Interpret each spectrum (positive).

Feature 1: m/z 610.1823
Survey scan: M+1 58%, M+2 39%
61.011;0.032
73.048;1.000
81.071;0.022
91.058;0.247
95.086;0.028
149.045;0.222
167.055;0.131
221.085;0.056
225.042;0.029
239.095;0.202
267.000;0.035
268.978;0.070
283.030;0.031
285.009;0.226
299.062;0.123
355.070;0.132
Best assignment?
Reads as siloxane background ion. RT 13.4 min. Energy setting: 30.

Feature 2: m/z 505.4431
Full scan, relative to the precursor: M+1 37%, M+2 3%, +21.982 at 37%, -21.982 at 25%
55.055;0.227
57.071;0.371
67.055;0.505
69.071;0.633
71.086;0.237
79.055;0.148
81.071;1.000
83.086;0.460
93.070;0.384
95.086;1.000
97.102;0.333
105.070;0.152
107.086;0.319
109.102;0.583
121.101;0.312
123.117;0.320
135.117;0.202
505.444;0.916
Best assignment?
Candidate ion formulas, none certain: C33H61OS+ 0.47. Small ions: 135.117 C10H15+, 123.117 C9H15+, 121.101 C9H13+, 109.102 C8H13+, 107.086 C8H11+, 105.070 C8H9+, 97.102 C7H13+, 95.086 C7H11+, 93.070 C7H9+, 83.086 C6H11+, 81.071 C6H9+, 79.055 C6H7+, 71.086 C5H11+, 69.071 C5H9+, 67.055 C5H7+. RT 13.4 min. Energy setting: 30.

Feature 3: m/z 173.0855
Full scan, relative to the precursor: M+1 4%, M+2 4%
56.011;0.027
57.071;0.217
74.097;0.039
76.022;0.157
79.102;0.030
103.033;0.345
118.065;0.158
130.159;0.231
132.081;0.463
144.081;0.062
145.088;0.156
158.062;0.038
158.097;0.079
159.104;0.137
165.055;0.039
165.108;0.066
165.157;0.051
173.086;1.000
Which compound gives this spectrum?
Ion formula probably C6H13N4S+. RT 13.4 min. Energy setting: 30.

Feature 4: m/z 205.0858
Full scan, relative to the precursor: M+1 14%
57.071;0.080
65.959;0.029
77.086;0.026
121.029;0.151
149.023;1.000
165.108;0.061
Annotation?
Likely Monobutyl phthalate, CCCCOC(=O)c1ccccc1C(=O)O or a close isomer (C12H14O4, [M+H-H2O]+). Likely class: Benzene and substituted derivatives. RT 13.4 min. Energy setting: 30.
Candidates for C12H14O4 [M+H-H2O]+, with the chance of each: Monobutyl phthalate, CCCCOC(=O)c1ccccc1C(=O)O (0.41) | not listed (0.59)
Peaks: m/z 57.071 C4H9+ loss of C8H4O3 | m/z 121.029 C7H5O2+ loss of C5H8O | m/z 149.023 C8H5O3+ loss of C4H8

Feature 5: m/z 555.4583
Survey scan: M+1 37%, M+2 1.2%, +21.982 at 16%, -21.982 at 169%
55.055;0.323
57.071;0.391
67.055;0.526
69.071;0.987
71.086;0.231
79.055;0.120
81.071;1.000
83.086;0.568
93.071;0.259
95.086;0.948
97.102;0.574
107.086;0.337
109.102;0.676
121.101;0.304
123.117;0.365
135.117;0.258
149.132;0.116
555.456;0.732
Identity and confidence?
Small ions: 135.117 C10H15+, 123.117 C9H15+, 121.101 C9H13+, 109.102 C8H13+, 107.086 C8H11+, 97.102 C7H13+, 95.086 C7H11+, 93.071 C7H9+, 83.086 C6H11+, 81.071 C6H9+, 79.055 C6H7+, 71.086 C5H11+, 69.071 C5H9+, 67.055 C5H7+, 57.071 C4H9+. RT 13.4 min. Energy setting: 30.

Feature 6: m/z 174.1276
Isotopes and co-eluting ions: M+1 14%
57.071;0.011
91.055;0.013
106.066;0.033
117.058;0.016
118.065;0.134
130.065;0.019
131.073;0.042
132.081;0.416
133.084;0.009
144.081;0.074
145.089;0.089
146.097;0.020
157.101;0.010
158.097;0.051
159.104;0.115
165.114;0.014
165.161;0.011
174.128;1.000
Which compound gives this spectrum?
[M+H]+ of C12H15N, probably 2,2,4-Trimethyl-1,2-dihydroquinoline, CC1=CC(C)(C)Nc2ccccc21. Likely class: Quinolines and derivatives. RT 13.4 min. Energy setting: 30.
Candidates for C12H15N [M+H]+, with the chance of each: 2,2,4-Trimethyl-1,2-dihydroquinoline, CC1=CC(C)(C)Nc2ccccc21 (0.88) | not listed (0.12)
Peaks: m/z 106.066 C7H8N+ loss of C5H8 | m/z 118.065 C8H8N+ loss of C4H8 | m/z 130.065 C9H8N+ loss of C3H8 | m/z 131.073 C9H9N+• | m/z 132.081 C9H10N+ loss of C3H6 | m/z 144.081 C10H10N+ loss of C2H6 | m/z 145.089 C10H11N+• | m/z 146.097 C10H12N+ loss of C2H4 | m/z 158.097 C11H12N+ loss of CH4 | m/z 159.104 C11H13N+• | m/z 174.128 C12H16N+ (precursor)

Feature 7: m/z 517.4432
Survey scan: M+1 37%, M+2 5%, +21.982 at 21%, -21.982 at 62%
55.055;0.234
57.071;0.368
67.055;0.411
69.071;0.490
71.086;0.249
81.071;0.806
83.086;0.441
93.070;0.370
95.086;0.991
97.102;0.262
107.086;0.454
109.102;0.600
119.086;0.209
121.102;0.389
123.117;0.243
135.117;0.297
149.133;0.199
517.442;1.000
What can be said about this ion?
Candidate ion formulas, none certain: C34H61OS+ 0.50. Small ions: 149.133 C11H17+, 135.117 C10H15+, 123.117 C9H15+, 121.102 C9H13+, 119.086 C9H11+, 109.102 C8H13+, 107.086 C8H11+, 97.102 C7H13+, 95.086 C7H11+, 93.070 C7H9+, 83.086 C6H11+, 81.071 C6H9+, 71.086 C5H11+, 69.071 C5H9+, 67.055 C5H7+, 57.071 C4H9+. RT 13.4 min. Energy setting: 30.

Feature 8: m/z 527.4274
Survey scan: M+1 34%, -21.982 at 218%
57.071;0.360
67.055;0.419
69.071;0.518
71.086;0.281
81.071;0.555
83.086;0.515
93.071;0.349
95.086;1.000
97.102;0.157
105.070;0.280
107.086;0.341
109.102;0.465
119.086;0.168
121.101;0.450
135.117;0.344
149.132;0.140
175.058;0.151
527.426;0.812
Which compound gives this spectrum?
Small ions: 135.117 C10H15+, 121.101 C9H13+, 119.086 C9H11+, 109.102 C8H13+, 107.086 C8H11+, 105.070 C8H9+, 97.102 C7H13+, 95.086 C7H11+, 93.071 C7H9+, 83.086 C6H11+, 81.071 C6H9+, 71.086 C5H11+, 69.071 C5H9+, 67.055 C5H7+, 57.071 C4H9+. RT 13.4 min. Energy setting: 30.

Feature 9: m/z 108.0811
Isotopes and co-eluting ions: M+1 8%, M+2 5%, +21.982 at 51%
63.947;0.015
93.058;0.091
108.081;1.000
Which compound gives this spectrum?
Likely formula C7H9N ([M+H]+, ion C7H10N+). This scan alone may not settle the call. RT 13.4 min. Energy setting: 30.
Candidates for C7H9N [M+H]+, with the chance of each: 3-ethylpyridine, CCc1cccnc1 (0.25) | 4-Methylaniline, Cc1ccc(N)cc1 (0.07) | 4-ethylpyridine, CCc1ccncc1 (0.04) | N-Methylaniline, CNc1ccccc1 (0.03) | not listed (0.61)
Peaks: m/z 93.058 C6H7N+• | m/z 108.081 C7H10N+ (precursor)

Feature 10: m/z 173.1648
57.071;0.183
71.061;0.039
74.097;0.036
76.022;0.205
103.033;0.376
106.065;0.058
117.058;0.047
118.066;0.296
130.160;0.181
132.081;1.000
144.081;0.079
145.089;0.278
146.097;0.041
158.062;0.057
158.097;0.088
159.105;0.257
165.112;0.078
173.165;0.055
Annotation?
Ion formula probably C9H21N2O+. The call may need more than this one scan. Some main peaks are unassigned, so the spectrum may be mixed. The spectrum may be mixed. RT 13.4 min. Energy setting: 30.

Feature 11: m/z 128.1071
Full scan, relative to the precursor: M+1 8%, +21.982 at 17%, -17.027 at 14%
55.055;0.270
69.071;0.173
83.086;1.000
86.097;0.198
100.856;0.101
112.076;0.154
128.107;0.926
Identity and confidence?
[M+H]+ of C7H13NO, probably N-Cyclohexylformamide, O=CNC1CCCCC1. RT 13.4 min. Energy setting: 30.
Candidates for C7H13NO [M+H]+, with the chance of each: N-Cyclohexylformamide, O=CNC1CCCCC1 (0.75) | not listed (0.25)
Peaks: m/z 55.055 C4H7+ loss of C3H7NO | m/z 69.071 C5H9+ loss of C2H5NO | m/z 83.086 C6H11+ loss of CH3NO | m/z 86.097 C5H12N+ loss of C2H2O | m/z 112.076 C6H10NO+ loss of CH4 | m/z 128.107 C7H14NO+ (precursor)

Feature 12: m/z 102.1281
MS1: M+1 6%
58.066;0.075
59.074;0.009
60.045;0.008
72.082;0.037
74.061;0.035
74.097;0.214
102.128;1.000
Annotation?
[M+H]+ of C6H15N, probably Triethylamine, CCN(CC)CC. Likely class: Organonitrogen compounds. RT 13.4 min. Energy setting: 30.
Candidates for C6H15N [M+H]+, with the chance of each: Triethylamine, CCN(CC)CC (0.76) | not listed (0.24)
Peaks: m/z 58.066 C3H8N+ loss of C3H8 | m/z 72.082 C4H10N+ loss of C2H6 | m/z 74.097 C4H12N+ loss of C2H4 | m/z 102.128 C6H16N+ (precursor)

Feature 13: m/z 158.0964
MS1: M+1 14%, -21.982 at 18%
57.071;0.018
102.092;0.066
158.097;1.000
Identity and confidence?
Ion formula probably C11H12N+. This scan alone may not settle the call. RT 13.4 min. Energy setting: 30.

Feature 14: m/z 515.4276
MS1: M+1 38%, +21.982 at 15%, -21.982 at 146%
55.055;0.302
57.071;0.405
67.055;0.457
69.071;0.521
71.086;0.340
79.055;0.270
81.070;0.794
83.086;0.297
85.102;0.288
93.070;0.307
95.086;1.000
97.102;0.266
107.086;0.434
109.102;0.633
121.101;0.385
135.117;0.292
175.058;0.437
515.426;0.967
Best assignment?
Small ions: 121.101 C9H13+, 109.102 C8H13+, 107.086 C8H11+, 97.102 C7H13+, 95.086 C7H11+, 93.070 C7H9+, 85.102 C6H13+, 83.086 C6H11+, 81.070 C6H9+, 79.055 C6H7+, 71.086 C5H11+, 69.071 C5H9+, 67.055 C5H7+, 57.071 C4H9+, 55.055 C4H7+. RT 13.4 min. Energy setting: 30.

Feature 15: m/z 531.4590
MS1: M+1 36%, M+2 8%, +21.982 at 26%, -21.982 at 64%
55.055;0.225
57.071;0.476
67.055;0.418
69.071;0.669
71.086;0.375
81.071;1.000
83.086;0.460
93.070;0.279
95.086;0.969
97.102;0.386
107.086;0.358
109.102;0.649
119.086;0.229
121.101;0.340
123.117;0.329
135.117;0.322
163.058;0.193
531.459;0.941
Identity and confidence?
Small ions: 135.117 C10H15+, 123.117 C9H15+, 121.101 C9H13+, 119.086 C9H11+, 109.102 C8H13+, 107.086 C8H11+, 97.102 C7H13+, 95.086 C7H11+, 93.070 C7H9+, 83.086 C6H11+, 81.071 C6H9+, 71.086 C5H11+, 69.071 C5H9+, 67.055 C5H7+. RT 13.5 min. Energy setting: 30.

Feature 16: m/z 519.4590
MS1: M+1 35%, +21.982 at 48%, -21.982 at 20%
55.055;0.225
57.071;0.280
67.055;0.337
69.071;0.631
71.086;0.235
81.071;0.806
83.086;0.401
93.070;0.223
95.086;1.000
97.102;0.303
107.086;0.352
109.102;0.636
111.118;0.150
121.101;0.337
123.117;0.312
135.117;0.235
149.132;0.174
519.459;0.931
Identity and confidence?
Candidate ion formulas, none certain: C34H63OS+ 0.40. Small ions: 149.132 C11H17+, 135.117 C10H15+, 123.117 C9H15+, 121.101 C9H13+, 111.118 C8H15+, 109.102 C8H13+, 107.086 C8H11+, 97.102 C7H13+, 95.086 C7H11+, 93.070 C7H9+, 83.086 C6H11+, 81.071 C6H9+, 71.086 C5H11+, 69.071 C5H9+, 67.055 C5H7+, 57.071 C4H9+. RT 13.5 min. Energy setting: 30.

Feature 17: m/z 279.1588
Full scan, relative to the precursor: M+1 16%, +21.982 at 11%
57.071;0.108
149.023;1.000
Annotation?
[M+H]+ of C16H22O4; a weak lead is Dibutyl phthalate, CCCCOC(=O)c1ccccc1C(=O)OCCCC or something close to it. RT 13.5 min. Energy setting: 30.
Candidates for C16H22O4 [M+H]+, with the chance of each: Dibutyl phthalate, CCCCOC(=O)c1ccccc1C(=O)OCCCC (0.68) | Diisobutyl phthalate, CC(C)COC(=O)c1ccccc1C(=O)OCC(C)C (0.09) | not listed (0.23)
Peaks: m/z 57.071 C4H9+ | m/z 149.023 C8H5O3+ loss of C8H18O

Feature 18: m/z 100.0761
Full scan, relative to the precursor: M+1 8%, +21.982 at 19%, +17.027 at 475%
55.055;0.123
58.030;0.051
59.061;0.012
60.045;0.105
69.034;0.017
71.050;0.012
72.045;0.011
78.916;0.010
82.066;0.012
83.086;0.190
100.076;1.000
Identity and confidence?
Ion formula probably C5H10NO+. RT 13.5 min. Energy setting: 30.
Peaks: m/z 55.055 C4H7+ loss of CH3NO | m/z 58.030 C2H4NO+ loss of C3H6 | m/z 60.045 C2H6NO+ loss of C3H4 | m/z 69.034 C4H5O+ loss of CH5N | m/z 71.050 C4H7O+ loss of CH3N | m/z 72.045 C3H6NO+ loss of C2H4 | m/z 82.066 C5H8N+ loss of H2O | m/z 100.076 C5H10NO+ (precursor)

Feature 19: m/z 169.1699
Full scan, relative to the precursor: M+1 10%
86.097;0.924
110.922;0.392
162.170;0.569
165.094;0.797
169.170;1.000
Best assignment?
Likely formula C10H20N2 ([M+H]+, ion C10H21N2+). RT 13.5 min. Energy setting: 30.

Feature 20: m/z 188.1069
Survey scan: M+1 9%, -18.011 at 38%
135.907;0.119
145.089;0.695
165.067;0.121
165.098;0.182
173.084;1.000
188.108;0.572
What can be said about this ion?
Ion formula probably C12H14NO+. RT 13.5 min. Energy setting: 30.
Candidates for C12H13NO [M+H]+, with the chance of each: 7-methoxy-1,4-dimethylisoquinoline, COc1ccc2c(C)cnc(C)c2c1 (0.05) | 8-methoxy-1,3-dimethylisoquinoline, COc1cccc2cc(C)nc(C)c12 (0.04) | 6-methoxy-4,8-dimethylquinoline, COc1cc(C)c2nccc(C)c2c1 (in silico) (0.03) | not listed (0.88)
Peaks: m/z 145.089 C10H11N+• | m/z 173.084 C11H11NO+• | m/z 188.108 C12H14NO+ (precursor)

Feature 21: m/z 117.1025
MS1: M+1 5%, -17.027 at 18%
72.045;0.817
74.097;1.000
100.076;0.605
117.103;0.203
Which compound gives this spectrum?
[M+H]+ of C5H12N2O, probably 1,1-diethylurea, CCN(CC)C(N)=O. Likely class: Organic carbonic acids and derivatives. RT 13.5 min. Energy setting: 30.
Candidates for C5H12N2O [M+H]+, with the chance of each: 1,1-diethylurea, CCN(CC)C(N)=O (0.75) | not listed (0.25)
Peaks: m/z 72.045 C3H6NO+ loss of C2H7N | m/z 74.097 C4H12N+ loss of HNCO | m/z 100.076 C5H10NO+ loss of NH3 | m/z 117.103 C5H13N2O+ (precursor)

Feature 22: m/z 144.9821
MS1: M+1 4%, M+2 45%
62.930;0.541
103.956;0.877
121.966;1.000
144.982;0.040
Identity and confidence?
Reads as inorganic or metal-containing ion. RT 13.5 min. Energy setting: 30.

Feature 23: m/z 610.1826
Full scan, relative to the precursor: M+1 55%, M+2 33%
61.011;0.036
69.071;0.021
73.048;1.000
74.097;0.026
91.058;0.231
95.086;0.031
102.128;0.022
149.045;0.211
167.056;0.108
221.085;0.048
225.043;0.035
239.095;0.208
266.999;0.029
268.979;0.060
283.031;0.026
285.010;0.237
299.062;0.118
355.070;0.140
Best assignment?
Reads as siloxane background ion. RT 13.5 min. Energy setting: 30.

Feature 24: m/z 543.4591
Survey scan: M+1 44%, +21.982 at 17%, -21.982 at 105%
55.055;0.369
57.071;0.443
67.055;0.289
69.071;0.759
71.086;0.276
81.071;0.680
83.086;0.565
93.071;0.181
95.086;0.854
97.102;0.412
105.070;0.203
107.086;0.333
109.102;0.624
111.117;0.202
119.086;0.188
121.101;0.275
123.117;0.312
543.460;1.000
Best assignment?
Small ions: 123.117 C9H15+, 121.101 C9H13+, 119.086 C9H11+, 111.117 C8H15+, 109.102 C8H13+, 107.086 C8H11+, 105.070 C8H9+, 97.102 C7H13+, 95.086 C7H11+, 93.071 C7H9+, 83.086 C6H11+, 81.071 C6H9+, 69.071 C5H9+. RT 13.5 min. Energy setting: 30.

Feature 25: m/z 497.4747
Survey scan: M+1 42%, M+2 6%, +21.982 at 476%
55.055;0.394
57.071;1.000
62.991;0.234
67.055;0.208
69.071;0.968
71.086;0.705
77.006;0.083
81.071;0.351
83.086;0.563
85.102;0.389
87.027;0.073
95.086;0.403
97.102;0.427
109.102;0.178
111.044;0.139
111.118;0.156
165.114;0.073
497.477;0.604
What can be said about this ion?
Candidate ion formulas, none certain: C32H65OS+ 0.15. Small ions: 165.114 C8H13N4+, 111.118 C8H15+, 111.044 C6H7O2+, 109.102 C8H13+, 97.102 C7H13+, 95.086 C7H11+, 85.102 C6H13+, 83.086 C6H11+, 81.071 C6H9+, 71.086 C5H11+, 69.071 C5H9+, 67.055 C5H7+, 57.071 C4H9+, 55.055 C4H7+. RT 13.5 min. Energy setting: 30.

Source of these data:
Organism: Homo sapiens
MS platform: Thermo Q Exactive Orbitrap
Run details: time: 24 h; method: positive mode, reversed phase; strain: T24 bladder cancer cell line; material: cultured cells; treatment: normoxia (control); sample source: T24 cells
Data set: Multilevel Plasticity and Altered Glycosylation Drive Aggressiveness in Hypoxic and Glucose-Deprived Bladder Cancer Cells
